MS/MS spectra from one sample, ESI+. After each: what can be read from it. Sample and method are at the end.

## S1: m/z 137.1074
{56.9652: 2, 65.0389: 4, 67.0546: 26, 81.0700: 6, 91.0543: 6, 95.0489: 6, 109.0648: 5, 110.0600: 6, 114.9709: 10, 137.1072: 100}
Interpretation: Best ion formula, uncertain: C8H13N2+. Another ion of the same compound would help confirm this. It comes off at 1.3 min.
Peak assignments: m/z 65.0389 C5H5+ | m/z 67.0546 C5H7+ | m/z 81.0700 C6H9+ | m/z 91.0543 C7H7+ | m/z 137.1072 C8H13N2+ precursor

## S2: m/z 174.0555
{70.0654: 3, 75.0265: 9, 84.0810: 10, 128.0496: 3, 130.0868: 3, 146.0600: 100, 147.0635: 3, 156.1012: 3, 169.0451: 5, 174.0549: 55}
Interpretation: The ion is C10H8NO2+. This scan alone may not settle the call. It comes off at 1.2 min.
Peak assignments: m/z 146.0600 C9H8NO+ | m/z 174.0549 C10H8NO2+ precursor

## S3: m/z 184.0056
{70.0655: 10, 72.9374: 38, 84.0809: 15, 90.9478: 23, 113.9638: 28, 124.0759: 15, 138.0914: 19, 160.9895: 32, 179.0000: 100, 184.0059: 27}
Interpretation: Reads as inorganic or metal-containing ion. It comes off at 1.1 min.

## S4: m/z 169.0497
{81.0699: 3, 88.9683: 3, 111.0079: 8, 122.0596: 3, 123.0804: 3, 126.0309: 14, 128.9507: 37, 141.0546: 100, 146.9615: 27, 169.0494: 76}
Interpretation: Ion C8H9O4+, likely [M+H]+ of C8H8O4; structure open. It comes off at 1.3 min.
Peak assignments: m/z 111.0079 C5H3O3+ | m/z 126.0309 C6H6O3+• | m/z 141.0546 C7H9O3+ | m/z 169.0494 C8H9O4+ precursor
Possible structures for C8H8O4 [M+H]+ (probability): 3-methoxy-6-methylcyclohex-5-ene-1,2,4-trione, COC1C(=O)C=C(C)C(=O)C1=O (0.13) | 3-hydroxy-4-methoxy-6-oxocyclohexa-2,4-diene-1-carbaldehyde, COC1=CC(=O)C(C=O)C=C1O (0.03) | none of these (0.84)

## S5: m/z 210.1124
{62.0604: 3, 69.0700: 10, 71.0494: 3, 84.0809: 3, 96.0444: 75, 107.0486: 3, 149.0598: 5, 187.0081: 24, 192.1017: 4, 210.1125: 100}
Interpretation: Ion C11H16NO3+, likely [M+H]+ of C11H15NO3; structure open. It comes off at 1.1 min.
Peak assignments: m/z 69.0700 C5H9+ | m/z 71.0494 C4H7O+ | m/z 84.0809 C5H10N+ | m/z 96.0444 C5H6NO+ | m/z 107.0486 C7H7O+ | m/z 149.0598 C9H9O2+ | m/z 192.1017 C11H14NO2+ | m/z 210.1125 C11H16NO3+ precursor

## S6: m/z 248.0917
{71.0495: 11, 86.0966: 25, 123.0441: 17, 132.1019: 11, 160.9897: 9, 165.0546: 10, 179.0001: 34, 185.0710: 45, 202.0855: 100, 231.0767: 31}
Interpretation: Ion C13H14NO4+, likely [M+H]+ of C13H13NO4; structure open. It comes off at 1.1 min.

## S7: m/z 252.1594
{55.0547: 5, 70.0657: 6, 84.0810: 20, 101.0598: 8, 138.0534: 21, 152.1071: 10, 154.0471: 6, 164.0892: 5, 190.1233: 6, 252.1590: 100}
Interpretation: Best ion formula, uncertain: C14H22NO3+. It comes off at 1.1 min.
Peak assignments: m/z 55.0547 C4H7+ | m/z 70.0657 C4H8N+ | m/z 84.0810 C5H10N+ | m/z 101.0598 C5H9O2+ | m/z 152.1071 C9H14NO+ | m/z 190.1233 C12H16NO+ | m/z 252.1590 C14H22NO3+ precursor

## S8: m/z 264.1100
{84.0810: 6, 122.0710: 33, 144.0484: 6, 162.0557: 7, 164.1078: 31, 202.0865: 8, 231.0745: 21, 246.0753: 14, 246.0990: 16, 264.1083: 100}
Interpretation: Precursor loses H2O to 246.0990. Low-mass fragments fit 122.0710 C6H8N3+, 84.0810 C5H10N+. Possible markers: 84.0810 (lysine or pipecolate immonium). Tentative formulas, best first: C11H14N5O3+ (score 0.10, explains 80%). It comes off at 1.1 min.

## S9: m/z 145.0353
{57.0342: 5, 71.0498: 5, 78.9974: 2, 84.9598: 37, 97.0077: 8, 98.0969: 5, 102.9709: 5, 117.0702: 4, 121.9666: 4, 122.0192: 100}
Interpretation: No confident match or formula. It comes off at 1.4 min.

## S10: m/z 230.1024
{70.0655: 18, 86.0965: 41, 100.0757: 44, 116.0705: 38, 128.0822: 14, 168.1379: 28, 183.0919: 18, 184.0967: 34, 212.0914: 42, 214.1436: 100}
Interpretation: Ion C10H16NO5+, likely [M+H]+ of C10H15NO5; structure open. Class: Carboxylic acids and derivatives. It comes off at 1.2 min.
Peak assignments: m/z 70.0655 C4H8N+ | m/z 86.0965 C5H12N+ | m/z 100.0757 C5H10NO+ | m/z 116.0705 C5H10NO2+ | m/z 184.0967 C9H14NO3+ | m/z 212.0914 C10H14NO4+
Possible structures for C10H15NO5 [M+H]+ (probability): 1-(4-carboxybutanoyl)pyrrolidine-2-carboxylic acid, O=C(O)CCCC(=O)N1CCCC1C(=O)O (0.12) | CC(CC(=O)O)C(=O)N1CCCC1C(=O)O (0.04) | none of these (0.84)

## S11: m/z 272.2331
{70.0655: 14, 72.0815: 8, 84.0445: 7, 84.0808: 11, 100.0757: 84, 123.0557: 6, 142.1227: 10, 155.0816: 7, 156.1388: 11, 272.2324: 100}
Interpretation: Best ion formula, uncertain: C14H30N3O2+. It comes off at 1.2 min.
Peak assignments: m/z 70.0655 C4H8N+ | m/z 72.0815 C4H10N+ | m/z 84.0445 C4H6NO+ | m/z 84.0808 C5H10N+ | m/z 100.0757 C5H10NO+ | m/z 123.0557 C6H7N2O+ | m/z 142.1227 C8H16NO+ | m/z 156.1388 C9H18NO+ | m/z 272.2324 C14H30N3O2+ precursor

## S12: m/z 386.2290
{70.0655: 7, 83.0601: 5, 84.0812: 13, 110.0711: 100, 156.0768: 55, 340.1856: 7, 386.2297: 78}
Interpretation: Low-mass fragments fit 156.0768 C6H10N3O2+, 110.0711 C5H8N3+, 84.0812 C5H10N+, 70.0655 C4H8N+. Possible markers: 110.0711 (histidine immonium). Tentative formulas, best first: C18H32N3O6+ (score 0.42, explains 100%). It comes off at 1.2 min.

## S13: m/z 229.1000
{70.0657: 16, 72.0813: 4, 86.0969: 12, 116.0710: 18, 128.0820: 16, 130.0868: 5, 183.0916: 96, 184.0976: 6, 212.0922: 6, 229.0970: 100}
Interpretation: Low-mass fragments fit 130.0868 C6H12NO2+, 116.0710 C5H10NO2+, 86.0969 C5H12N+, 70.0657 C4H8N+. Possible markers: 70.0657 (proline immonium). It comes off at 1.3 min.

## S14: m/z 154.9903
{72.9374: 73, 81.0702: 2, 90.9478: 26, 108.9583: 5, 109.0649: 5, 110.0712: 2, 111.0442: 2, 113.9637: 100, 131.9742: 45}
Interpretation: Reads as inorganic or metal-containing ion. It comes off at 1.3 min.

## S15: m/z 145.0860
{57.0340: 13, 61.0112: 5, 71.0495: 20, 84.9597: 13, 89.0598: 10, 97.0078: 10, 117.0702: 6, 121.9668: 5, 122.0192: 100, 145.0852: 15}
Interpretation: The ion is C7H13O3+. Some main peaks are unassigned, so the spectrum may be mixed. It comes off at 1.3 min.

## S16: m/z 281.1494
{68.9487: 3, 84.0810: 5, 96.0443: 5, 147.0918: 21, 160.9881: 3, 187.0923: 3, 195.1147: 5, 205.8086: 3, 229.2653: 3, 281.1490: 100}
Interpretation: The ion is C14H21N2O4+. This scan alone may not settle the call. It comes off at 1.3 min.
Peak assignments: m/z 84.0810 C5H10N+ | m/z 96.0443 C5H6NO+ | m/z 147.0918 C9H11N2+ | m/z 281.1490 C14H21N2O4+ precursor

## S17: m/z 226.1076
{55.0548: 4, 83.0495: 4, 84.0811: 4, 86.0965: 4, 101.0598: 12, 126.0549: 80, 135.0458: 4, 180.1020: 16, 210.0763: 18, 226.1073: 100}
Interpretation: Ion C11H16NO4+, likely [M+H]+ of C11H15NO4; structure open. This scan alone may not settle the call. It comes off at 1.4 min.
Peak assignments: m/z 55.0548 C4H7+ | m/z 83.0495 C5H7O+ | m/z 84.0811 C5H10N+ | m/z 86.0965 C5H12N+ | m/z 101.0598 C5H9O2+ | m/z 126.0549 C6H8NO2+ | m/z 180.1020 C10H14NO2+ | m/z 210.0763 C10H12NO4+ | m/z 226.1073 C11H16NO4+ precursor
Possible structures for C11H15NO4 [M+H]+ (probability): Cc1cc(O)cc(=O)n1C(C(=O)O)C(C)C (in silico) (0.13) | Cc1c(O)c(=O)ccn1C1CCC(CO)O1 (0.05) | 5-(3-hydroxy-2-methyl-4-oxo-1-pyridinyl)pentanoic acid, Cc1c(O)c(=O)ccn1CCCCC(=O)O (0.03) | none of these (0.79)

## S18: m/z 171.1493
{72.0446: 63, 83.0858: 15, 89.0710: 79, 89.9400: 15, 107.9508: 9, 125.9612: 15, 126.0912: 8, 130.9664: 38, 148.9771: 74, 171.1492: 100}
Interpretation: Tentatively 3-Cyclohexyl-1,1-dimethylurea, CN(C)C(=O)NC1CCCCC1 (C9H18N2O, [M+H]+). It comes off at 1.4 min.
Peak assignments: m/z 72.0446 C3H6NO+ | m/z 83.0858 C6H11+ | m/z 89.0710 C3H9N2O+ | m/z 126.0912 C7H12NO+ | m/z 171.1492 C9H19N2O+ precursor
Possible structures for C9H18N2O [M+H]+ (probability): 3-Cyclohexyl-1,1-dimethylurea, CN(C)C(=O)NC1CCCCC1 (0.59) | none of these (0.41)

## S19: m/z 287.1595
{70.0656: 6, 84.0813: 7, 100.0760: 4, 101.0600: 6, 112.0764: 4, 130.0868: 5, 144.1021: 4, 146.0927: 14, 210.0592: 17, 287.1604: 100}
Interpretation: The ion is C13H23N2O5+. This scan alone may not settle the call. It comes off at 1.2 min.
Peak assignments: m/z 70.0656 C4H8N+ | m/z 84.0813 C5H10N+ | m/z 100.0760 C5H10NO+ | m/z 101.0600 C5H9O2+ | m/z 112.0764 C6H10NO+ | m/z 130.0868 C6H12NO2+ | m/z 144.1021 C7H14NO2+ | m/z 287.1604 C13H23N2O5+ precursor

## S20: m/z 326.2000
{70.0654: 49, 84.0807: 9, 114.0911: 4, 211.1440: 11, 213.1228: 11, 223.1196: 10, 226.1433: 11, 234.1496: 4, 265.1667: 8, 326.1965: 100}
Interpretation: Low-mass fragments fit 84.0807 C5H10N+, 70.0654 C4H8N+. Possible markers: 84.0807 (lysine or pipecolate immonium), 70.0654 (proline immonium). It comes off at 1.0 min.

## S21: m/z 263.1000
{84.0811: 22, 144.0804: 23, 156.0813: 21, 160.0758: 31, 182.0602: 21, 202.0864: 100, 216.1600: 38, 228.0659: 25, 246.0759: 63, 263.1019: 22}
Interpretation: Low-mass fragments fit 84.0811 C5H10N+. Possible markers: 84.0811 (lysine or pipecolate immonium). It comes off at 1.1 min.

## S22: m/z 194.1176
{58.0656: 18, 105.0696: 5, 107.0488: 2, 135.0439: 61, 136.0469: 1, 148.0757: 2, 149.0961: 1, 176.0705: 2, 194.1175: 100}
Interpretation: [M]+ of C11H16NO2; a weak lead is (4-carboxyphenyl)methyl-trimethylazanium, C[N+](C)(C)Cc1ccc(C(=O)O)cc1 or something close to it. It comes off at 1.2 min.
Peak assignments: m/z 58.0656 C3H8N+ | m/z 105.0696 C8H9+ | m/z 135.0439 C8H7O2+ | m/z 194.1175 C11H16NO2+ precursor
Possible structures for C11H16NO2 [M]+ (probability): (4-carboxyphenyl)methyl-trimethylazanium, C[N+](C)(C)Cc1ccc(C(=O)O)cc1 (0.49) | (3-carboxyphenyl)methyl-trimethylazanium, C[N+](C)(C)Cc1cccc(C(=O)O)c1 (0.06) | none of these (0.45)

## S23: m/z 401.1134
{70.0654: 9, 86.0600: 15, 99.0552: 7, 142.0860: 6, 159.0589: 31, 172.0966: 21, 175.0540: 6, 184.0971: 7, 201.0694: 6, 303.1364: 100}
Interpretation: Tentatively S-acetylphosphopantotheine, CC(=O)SCCNC(=O)CCNC(=O)C(O)C(C)(C)COP(=O)(O)O (C13H25N2O8PS, [M+H]+). Class: Carboxylic acids and derivatives. It comes off at 1.2 min.
Peak assignments: m/z 70.0654 C4H8N+ | m/z 86.0600 C4H8NO+ | m/z 99.0552 C4H7N2O+ | m/z 142.0860 C7H12NO2+ | m/z 159.0589 C6H11N2OS+ | m/z 172.0966 C8H14NO3+ | m/z 175.0540 C6H11N2O2S+ | m/z 184.0971 C9H14NO3+ | m/z 201.0694 C8H13N2O2S+ | m/z 303.1364 C13H23N2O4S+
Possible structures for C13H25N2O8PS [M+H]+ (probability): S-acetylphosphopantotheine, CC(=O)SCCNC(=O)CCNC(=O)C(O)C(C)(C)COP(=O)(O)O (0.65) | none of these (0.35)

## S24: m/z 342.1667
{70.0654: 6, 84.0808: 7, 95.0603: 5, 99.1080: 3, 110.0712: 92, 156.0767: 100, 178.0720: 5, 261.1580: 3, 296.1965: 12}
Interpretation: Best ion formula, uncertain: C15H24N3O6+. This scan alone may not settle the call. It comes off at 1.3 min.
Peak assignments: m/z 70.0654 C4H8N+ | m/z 84.0808 C5H10N+ | m/z 95.0603 C5H7N2+ | m/z 110.0712 C5H8N3+ | m/z 156.0767 C6H10N3O2+

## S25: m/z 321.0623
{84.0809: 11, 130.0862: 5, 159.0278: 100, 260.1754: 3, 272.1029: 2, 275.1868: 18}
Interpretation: Tentatively 5'-Methylthioinosine, CSCC1OC(n2cnc3c(=O)[nH]cnc32)C(O)C1O (C11H14N4O4S, [M+Na]+). It comes off at 1.2 min.
Peak assignments: m/z 84.0809 C5H10N+ | m/z 130.0862 C6H12NO2+ | m/z 159.0278 C5H4N4NaO+
Possible structures for C11H14N4O4S [M+Na]+ (probability): 5'-Methylthioinosine, CSCC1OC(n2cnc3c(=O)[nH]cnc32)C(O)C1O (0.54) | CC1(n2cnc3c(=O)[nH]cnc32)OC(CO)C(O)C1S (0.05) | CSC1OC(Cn2cnc3c(=O)[nH]cnc32)C(O)C1O (0.04) | none of these (0.37)

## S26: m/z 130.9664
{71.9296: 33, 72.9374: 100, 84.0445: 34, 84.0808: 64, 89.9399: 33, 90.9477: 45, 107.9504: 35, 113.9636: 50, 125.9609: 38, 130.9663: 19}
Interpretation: Reads as inorganic or metal-containing ion. It comes off at 1.1 min.

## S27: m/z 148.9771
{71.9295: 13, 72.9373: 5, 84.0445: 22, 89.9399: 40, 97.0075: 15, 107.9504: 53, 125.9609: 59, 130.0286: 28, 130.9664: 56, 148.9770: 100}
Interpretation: Reads as inorganic or metal-containing ion. It comes off at 1.4 min.

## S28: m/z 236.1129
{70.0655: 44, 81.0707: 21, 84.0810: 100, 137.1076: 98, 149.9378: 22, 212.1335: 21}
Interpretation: Best ion formula, uncertain: C9H18NO6+. Another ion of the same compound would help confirm this. It comes off at 1.2 min.
Peak assignments: m/z 70.0655 C4H8N+ | m/z 81.0707 C6H9+ | m/z 84.0810 C5H10N+

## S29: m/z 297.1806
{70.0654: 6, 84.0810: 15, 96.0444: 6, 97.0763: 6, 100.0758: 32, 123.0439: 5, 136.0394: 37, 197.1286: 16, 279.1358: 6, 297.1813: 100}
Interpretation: Ion C15H25N2O4+, likely [M+H]+ of C15H24N2O4; structure open. This scan alone may not settle the call. It comes off at 1.2 min.
Peak assignments: m/z 70.0654 C4H8N+ | m/z 84.0810 C5H10N+ | m/z 96.0444 C5H6NO+ | m/z 97.0763 C5H9N2+ | m/z 100.0758 C5H10NO+ | m/z 123.0439 C7H7O2+ | m/z 136.0394 C7H6NO2+ | m/z 197.1286 C10H17N2O2+ | m/z 297.1813 C15H25N2O4+ precursor

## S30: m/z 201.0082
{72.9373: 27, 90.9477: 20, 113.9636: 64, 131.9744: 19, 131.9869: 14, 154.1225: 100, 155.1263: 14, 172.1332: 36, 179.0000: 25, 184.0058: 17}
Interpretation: Likely iron adduct ion: FeC6H11NO3+. It comes off at 1.1 min.

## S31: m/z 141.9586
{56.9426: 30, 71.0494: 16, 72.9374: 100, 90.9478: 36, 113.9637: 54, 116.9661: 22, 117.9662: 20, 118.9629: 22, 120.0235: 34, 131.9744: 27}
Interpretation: Reads as inorganic or metal-containing ion. It comes off at 1.1 min.

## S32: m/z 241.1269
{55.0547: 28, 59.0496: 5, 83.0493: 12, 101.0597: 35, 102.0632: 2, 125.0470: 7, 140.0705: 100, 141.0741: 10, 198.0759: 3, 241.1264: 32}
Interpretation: Best ion formula, uncertain: C12H18NO4+. What was isolated is the M+1 isotope of that ion. It comes off at 1.1 min.

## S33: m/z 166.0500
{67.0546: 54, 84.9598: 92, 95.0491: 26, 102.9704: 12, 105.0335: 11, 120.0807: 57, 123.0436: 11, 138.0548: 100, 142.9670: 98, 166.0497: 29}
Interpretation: Best ion formula, uncertain: C8H8NO3+. The call may need more than this one scan. It comes off at 1.3 min.

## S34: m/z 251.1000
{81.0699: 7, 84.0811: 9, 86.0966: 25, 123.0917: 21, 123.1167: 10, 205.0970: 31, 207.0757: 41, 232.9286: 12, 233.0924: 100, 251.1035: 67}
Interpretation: Best ion formula, uncertain: C12H15N2O4+. It comes off at 1.3 min.
Peak assignments: m/z 81.0699 C6H9+ | m/z 84.0811 C5H10N+ | m/z 123.0917 C7H11N2+ | m/z 123.1167 C9H15+ | m/z 205.0970 C11H13N2O2+ | m/z 207.0757 C10H11N2O3+ | m/z 233.0924 C12H13N2O3+ | m/z 251.1035 C12H15N2O4+ precursor

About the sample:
Sample origin: Mus musculus
Instrument: Q Exactive
Study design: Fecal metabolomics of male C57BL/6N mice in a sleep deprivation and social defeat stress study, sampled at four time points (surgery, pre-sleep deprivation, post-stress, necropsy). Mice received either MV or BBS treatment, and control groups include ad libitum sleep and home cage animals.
Material: stool
Sleep: sleep deprivation
Strain: C57BL/6N
Extract: methanol-water (1:1)
Method: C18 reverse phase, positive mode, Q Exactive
Latitude and longitude as deposited: 42.06 N, 87.67 W
Time: pre sleep deprivation
Treatment: MV
Data set: ONR Primary - Stool
MassIVE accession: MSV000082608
